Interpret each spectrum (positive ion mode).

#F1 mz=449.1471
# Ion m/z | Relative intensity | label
449.1484 | 100 | precursor
393.0842 | 95 | C15H23O8P2+ (C4H8 lost)
337.0235 | 45 | C11H15O8P2+
260.9908 | 17 | C5H11O8P2+
163.0161 | 5 | C5H8O4P+
83.0487 | 4 | C5H7O+
391.1508 | 4 | 
147.1157 | 4 | 
239.0460 | 3 | 
What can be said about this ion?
Best ion formula, uncertain: C19H31O8P2+. A better scan would help confirm this. Eluted at 53 s.
Ranked candidates for C19H30O8P2 [M+H]+: CC(C)(C)c1ccc(OP2(=O)OCC3(COP(=O)(O)OC3)CO2)c(C(C)(C)C)c1 23% | other 77%

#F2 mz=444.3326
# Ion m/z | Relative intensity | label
444.3305 | 100 | precursor
427.3035 | 73 | C24H43O6+ (NH3 lost)
315.1811 | 46 | C16H27O6+ (piece *c1ccc(OCCOCCOCCOCCOCCO)cc1)
121.0656 | 10 | C8H9O+
133.0864 | 8 | 
227.1254 | 8 | 
391.3221 | 8 | 
165.0903 | 7 | C10H13O2+
233.1824 | 7 | 
119.0889 | 6 | 
277.2097 | 5 | 
427.2152 | 4 | 
209.1181 | 3 | C12H17O3+
177.1075 | 3 | 
102.1246 | 3 | 
321.2432 | 3 | 
89.0630 | 3 | 
409.3266 | 3 | 
147.0790 | 3 | 
181.1219 | 2 | 
315.1439 | 2 | 
57.0727 | 2 | 
What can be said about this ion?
Likely CC(C)(C)CC(C)(C)c1ccc(OCCOCCOCCOCCOCCO)cc1 (C24H42O6, [M+NH4]+). Likely class: Benzene and substituted derivatives. Eluted at 72 s.
Ranked candidates for C24H42O6 [M+NH4]+: CC(C)(C)CC(C)(C)c1ccc(OCCOCCOCCOCCOCCO)cc1 71% | CCCCCC(C)(C)c1ccc(OCCOCCOCCOCCOCCO)cc1 5% | other 24%

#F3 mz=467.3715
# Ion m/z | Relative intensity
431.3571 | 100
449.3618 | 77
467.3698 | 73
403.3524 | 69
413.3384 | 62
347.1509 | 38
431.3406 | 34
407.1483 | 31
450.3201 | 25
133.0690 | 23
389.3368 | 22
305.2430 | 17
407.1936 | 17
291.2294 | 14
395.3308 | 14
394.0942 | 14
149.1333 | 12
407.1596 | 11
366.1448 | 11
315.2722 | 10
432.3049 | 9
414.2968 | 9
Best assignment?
Mass differences fit H2O to 449.3618, 3 H2O to 413.3384. By mass alone: 149.1333 C11H17+. Eluted at 63 s.

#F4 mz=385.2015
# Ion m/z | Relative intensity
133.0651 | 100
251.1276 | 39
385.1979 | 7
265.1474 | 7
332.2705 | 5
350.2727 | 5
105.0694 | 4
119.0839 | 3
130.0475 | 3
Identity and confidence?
Candidate ion formulas, none certain: C24H25N4O+ (55% of fragment height). Eluted at 58 s.

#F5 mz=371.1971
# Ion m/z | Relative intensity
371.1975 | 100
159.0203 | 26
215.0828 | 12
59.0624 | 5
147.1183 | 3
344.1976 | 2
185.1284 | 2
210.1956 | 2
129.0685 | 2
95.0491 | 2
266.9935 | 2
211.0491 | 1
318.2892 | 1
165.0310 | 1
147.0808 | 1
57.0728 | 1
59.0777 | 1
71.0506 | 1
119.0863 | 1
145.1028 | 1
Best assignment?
Reads as metal adduct ion. Eluted at 78 s.

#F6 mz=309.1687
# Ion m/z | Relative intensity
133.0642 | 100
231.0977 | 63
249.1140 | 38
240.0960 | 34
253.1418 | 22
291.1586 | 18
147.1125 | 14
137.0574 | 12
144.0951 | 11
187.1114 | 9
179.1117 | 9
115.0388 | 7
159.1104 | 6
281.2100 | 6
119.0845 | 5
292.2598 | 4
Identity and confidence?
Best ion formula, uncertain: C17H25O5+. A better scan would help confirm this. Eluted at 78 s.

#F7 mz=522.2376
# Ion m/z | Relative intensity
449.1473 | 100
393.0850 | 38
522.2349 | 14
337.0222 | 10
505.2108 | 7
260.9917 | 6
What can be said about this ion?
Candidate ion formulas, none certain: C23H40NO10S+ (100% of fragment height). Eluted at 54 s.

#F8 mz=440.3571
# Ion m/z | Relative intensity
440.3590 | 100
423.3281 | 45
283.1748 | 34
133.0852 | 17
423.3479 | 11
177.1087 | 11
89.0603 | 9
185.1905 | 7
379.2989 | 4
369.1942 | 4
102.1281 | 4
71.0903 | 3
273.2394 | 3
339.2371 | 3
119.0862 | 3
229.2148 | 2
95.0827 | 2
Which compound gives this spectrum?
Best ion formula, uncertain: C22H50NO7+. A better scan would help confirm this. Eluted at 69 s.

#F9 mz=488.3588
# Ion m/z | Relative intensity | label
488.3551 | 100 | precursor
471.3292 | 43 | C26H47O7+ (NH3 lost)
415.2140 | 35 | 
359.2062 | 27 | C18H31O7+ (piece *c1ccc(OCCOCCOCCOCCOCCOCCO)cc1)
119.0853 | 18 | C9H11+
471.2674 | 13 | 
277.2129 | 10 | 
471.3634 | 9 | 
435.3748 | 8 | 
281.1394 | 8 | 
417.3670 | 7 | 
249.1116 | 7 | C14H17O4+
327.2505 | 6 | 
135.0808 | 5 | C9H11O+
233.1915 | 5 | C16H25O+ (piece *CCOc1ccc(C(C)(C)CC(C)(C)C)cc1)
133.0643 | 5 | C9H9O+
177.1154 | 4 | 
89.0606 | 4 | 
165.0922 | 4 | 
231.1042 | 4 | 
121.0645 | 3 | C8H9O+
74.0971 | 3 | 
Best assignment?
Likely CC(C)(C)CC(C)(C)c1ccc(OCCOCCOCCOCCOCCOCCO)cc1 (C26H46O7, [M+NH4]+). Likely class: Benzene and substituted derivatives. Eluted at 73 s.
Ranked candidates for C26H46O7 [M+NH4]+: CC(C)(C)CC(C)(C)c1ccc(OCCOCCOCCOCCOCCOCCO)cc1 75% | other 25%

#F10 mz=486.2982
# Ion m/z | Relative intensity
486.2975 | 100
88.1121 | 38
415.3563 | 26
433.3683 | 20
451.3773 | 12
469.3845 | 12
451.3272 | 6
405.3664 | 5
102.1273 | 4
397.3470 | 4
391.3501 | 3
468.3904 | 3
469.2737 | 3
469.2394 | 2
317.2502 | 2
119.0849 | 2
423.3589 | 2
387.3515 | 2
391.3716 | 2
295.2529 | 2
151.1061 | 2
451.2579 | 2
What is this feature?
By mass alone: 119.0849 C9H11+, 102.1273 C6H16N+, 88.1121 C5H14N+. Eluted at 59 s.

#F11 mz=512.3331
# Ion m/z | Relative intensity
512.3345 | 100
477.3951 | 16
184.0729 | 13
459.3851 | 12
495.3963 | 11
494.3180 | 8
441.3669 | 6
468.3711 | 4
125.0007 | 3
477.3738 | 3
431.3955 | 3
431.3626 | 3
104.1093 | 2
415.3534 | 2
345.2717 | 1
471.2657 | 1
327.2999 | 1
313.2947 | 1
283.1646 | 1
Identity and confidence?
Ion formula C24H51NO8P+; adduct and structure open. A better scan would help confirm this. Eluted at 73 s.

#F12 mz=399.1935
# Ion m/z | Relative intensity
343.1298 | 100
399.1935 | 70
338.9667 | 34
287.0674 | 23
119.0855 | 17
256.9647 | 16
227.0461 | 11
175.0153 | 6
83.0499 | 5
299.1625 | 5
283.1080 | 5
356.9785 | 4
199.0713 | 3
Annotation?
Mass differences fit C4H8 to 343.1298. By mass alone: 119.0855 C9H11+, 83.0499 C5H7O+. Eluted at 56 s.

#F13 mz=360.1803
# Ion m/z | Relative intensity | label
163.0752 | 100 | C10H11O2+
105.0339 | 18 | C7H5O+
343.1548 | 14 | C20H23O5+ (NH3 lost)
Best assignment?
Tentatively Di(propylene glycol) dibenzoate, CC(COCC(C)OC(=O)c1ccccc1)OC(=O)c1ccccc1 or a related isomer (C20H22O5, [M+NH4]+). Eluted at 58 s.
Ranked candidates for C20H22O5 [M+NH4]+: Di(propylene glycol) dibenzoate, CC(COCC(C)OC(=O)c1ccccc1)OC(=O)c1ccccc1 40% | 3-(3-benzoyloxypropoxy)propyl benzoate, O=C(OCCCOCCCOC(=O)c1ccccc1)c1ccccc1 8% | 2-(2-benzoyloxypropoxy)propyl benzoate, CC(COC(=O)c1ccccc1)OCC(C)OC(=O)c1ccccc1 4% | 2-(1-benzoyloxypropan-2-yloxy)propyl benzoate, CC(COC(=O)c1ccccc1)OC(C)COC(=O)c1ccccc1 3% | other 45%

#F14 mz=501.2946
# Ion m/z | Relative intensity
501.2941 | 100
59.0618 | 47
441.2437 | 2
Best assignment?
Best ion formula, uncertain: C28H41N2O6+. This ion alone may not settle the call. Eluted at 76 s.

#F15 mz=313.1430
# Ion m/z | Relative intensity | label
149.0233 | 100 | C8H5O3+
91.0549 | 73 | C7H7+
205.0864 | 24 | C12H13O3+
313.1416 | 23 | precursor
239.0709 | 4 | 
What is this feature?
[M+H]+ of C19H20O4; probably Benzyl butyl phthalate, CCCCOC(=O)c1ccccc1C(=O)OCc1ccccc1 or a near isomer. Likely class: Benzene and substituted derivatives. Eluted at 65 s.
Ranked candidates for C19H20O4 [M+H]+: Benzyl butyl phthalate, CCCCOC(=O)c1ccccc1C(=O)OCc1ccccc1 45% | other 55%

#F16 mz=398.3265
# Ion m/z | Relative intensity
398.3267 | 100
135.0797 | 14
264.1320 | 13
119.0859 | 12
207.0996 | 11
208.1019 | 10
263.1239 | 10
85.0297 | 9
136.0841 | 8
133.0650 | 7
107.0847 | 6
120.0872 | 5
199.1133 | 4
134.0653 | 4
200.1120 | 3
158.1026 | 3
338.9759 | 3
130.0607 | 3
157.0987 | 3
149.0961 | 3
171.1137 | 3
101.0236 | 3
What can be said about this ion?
By mass alone: 119.0859 C9H11+, 101.0236 C4H5O3+. Eluted at 75 s.

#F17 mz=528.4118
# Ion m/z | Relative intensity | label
528.4075 | 100 | precursor
511.3857 | 77 | C26H55O9+ (NH3 lost)
493.3862 | 41 | 
475.3754 | 15 | 
133.0869 | 12 | C6H13O3+
349.3085 | 10 | C23H41O2+
177.1098 | 10 | 
387.2726 | 9 | 
371.2200 | 6 | 
89.0592 | 6 | C4H9O2+
88.1138 | 5 | 
297.2371 | 5 | 
457.3529 | 5 | C26H49O6+ (H9NO3 lost)
230.2528 | 4 | 
439.3654 | 4 | 
119.0815 | 4 | 
429.3617 | 4 | 
387.2534 | 4 | 
468.2589 | 4 | 
371.2353 | 3 | 
345.2855 | 3 | 
147.1192 | 3 | 
Annotation?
Tentatively CCCCCCCCCCOCCOCCOCCOCCOCCOCCOCCOCCO or a related isomer (C26H54O9, [M+NH4]+). Eluted at 69 s.
Ranked candidates for C26H54O9 [M+NH4]+: CCCCCCCCCCOCCOCCOCCOCCOCCOCCOCCOCCO 65% | other 35%

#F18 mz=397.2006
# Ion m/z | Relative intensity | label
397.2007 | 100 | precursor
135.0799 | 34 | C9H11O+
263.1271 | 28 | C15H19O4+
207.1013 | 27 | C12H15O3+
119.0857 | 27 | C9H11+
133.0643 | 15 | C9H9O+
107.0858 | 11 | C8H11+
199.1110 | 6 | C14H15O+
149.0953 | 6 | C10H13O+
129.0546 | 5 | C6H9O3+
171.1172 | 4 | C13H15+
157.1004 | 3 | C12H13+
217.1203 | 3 | 
145.1006 | 3 | C11H13+
101.0242 | 3 | C4H5O3+
337.2052 | 3 | 
95.0493 | 3 | C6H7O+
133.1010 | 3 | C10H13+
161.0953 | 2 | C11H13O+
173.0969 | 2 | C12H13O+
91.0552 | 2 | C7H7+
156.0929 | 2 | 
Identity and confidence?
Best ion formula, uncertain: C24H29O5+. Eluted at 66 s.
Ranked candidates for C24H30O6 [M+H-H2O]+: Dimethyldibenzylidene sorbitol, Cc1ccc(C2OC3COC(c4ccc(C)c(C)c4)OC3C(C(O)CO)O2)cc1C 10% | Cc1cc(C)cc(C2OC3COC(c4cc(C)cc(C)c4)OC3C(C(O)CO)O2)c1 3% | other 87%

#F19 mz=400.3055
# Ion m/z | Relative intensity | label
271.1542 | 100 | C14H23O5+
383.2764 | 92 | 
133.0648 | 77 | C9H9O+
400.3039 | 67 | precursor
233.1178 | 41 | 
249.1129 | 28 | 
165.0910 | 19 | C10H13O2+
121.0628 | 19 | 
383.1819 | 16 | 
133.0869 | 12 | 
177.1109 | 12 | 
88.1138 | 10 | 
233.1865 | 7 | 
187.1161 | 7 | 
209.1113 | 7 | 
339.9733 | 7 | 
151.0887 | 6 | 
119.0832 | 6 | 
299.1542 | 6 | 
147.0765 | 5 | 
107.0892 | 5 | 
227.1240 | 4 | 
Identity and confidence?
[M+NH4]+ of C22H38O5; best candidate, uncertain: Triton X-45(n=4), CC(C)(C)CC(C)(C)c1ccc(OCCOCCOCCOCCO)cc1. Likely class: Benzene and substituted derivatives. A better scan would help confirm this. Eluted at 75 s.
Ranked candidates for C22H38O5 [M+NH4]+: Triton X-45(n=4), CC(C)(C)CC(C)(C)c1ccc(OCCOCCOCCOCCO)cc1 64% | CCCCCC(C)(C)c1ccc(OCCOCCOCCOCCO)cc1 3% | other 33%

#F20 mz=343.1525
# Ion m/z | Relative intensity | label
163.0745 | 100 | C10H11O2+
105.0327 | 22 | C7H5O+
234.0595 | 5 | 
Which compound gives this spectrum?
[M+H]+ of C20H22O5; best candidate, uncertain: Di(propylene glycol) dibenzoate, CC(COCC(C)OC(=O)c1ccccc1)OC(=O)c1ccccc1. Likely class: Benzene and substituted derivatives. Eluted at 57 s.
Ranked candidates for C20H22O5 [M+H]+: Di(propylene glycol) dibenzoate, CC(COCC(C)OC(=O)c1ccccc1)OC(=O)c1ccccc1 68% | 2-(2-benzoyloxypropoxy)propyl benzoate, CC(COC(=O)c1ccccc1)OCC(C)OC(=O)c1ccccc1 9% | 3-(3-benzoyloxypropoxy)propyl benzoate, O=C(OCCCOCCCOC(=O)c1ccccc1)c1ccccc1 8% | 2-(1-benzoyloxypropan-2-yloxy)propyl benzoate, CC(COC(=O)c1ccccc1)OC(C)COC(=O)c1ccccc1 8% | other 7%

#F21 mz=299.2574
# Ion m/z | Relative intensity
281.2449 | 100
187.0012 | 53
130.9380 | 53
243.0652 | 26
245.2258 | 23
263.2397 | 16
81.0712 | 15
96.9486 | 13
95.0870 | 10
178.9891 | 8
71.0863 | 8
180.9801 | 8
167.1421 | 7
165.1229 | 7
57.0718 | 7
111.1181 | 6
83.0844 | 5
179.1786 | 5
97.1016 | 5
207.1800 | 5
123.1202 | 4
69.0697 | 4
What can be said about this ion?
Mass differences fit 3 H2O to 245.2258. By mass alone: 97.1016 C7H13+, 83.0844 C6H11+, 71.0863 C5H11+. Eluted at 65 s.

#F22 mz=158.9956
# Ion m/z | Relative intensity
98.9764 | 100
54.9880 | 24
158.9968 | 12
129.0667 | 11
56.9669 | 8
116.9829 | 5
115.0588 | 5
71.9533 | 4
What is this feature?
Reads as inorganic or metal-containing ion. Eluted at 67 s.

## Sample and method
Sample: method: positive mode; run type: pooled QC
Study: Metabolomics Workbench ST000669 - GNPS - Characterization of Retinal Exudates in Coats Disease - lipid profile
